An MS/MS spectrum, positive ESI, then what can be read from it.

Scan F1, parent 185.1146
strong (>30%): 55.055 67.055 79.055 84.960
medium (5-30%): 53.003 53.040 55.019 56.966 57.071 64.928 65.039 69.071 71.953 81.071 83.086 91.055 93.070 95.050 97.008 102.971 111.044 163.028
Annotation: Low-mass fragments fit 111.044 C6H7O2+. No confident formula. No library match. Observed at 4.8 min.

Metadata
Sample origin: Desmonostoc muscorum
MS platform: Q Exactive Focus
Preparation in this study: SPE fractionation with n-hexane, ethyl acetate and methanol; analysed on a Q Exactive Focus.
This injection: strain: LEGE 12446; material: cyanobacterial biomass extract; method: Q Exactive Focus
Title: Desmonostoc muscorum LEGE 12446
Keywords: Cyanobacteria, Natural Products
Repository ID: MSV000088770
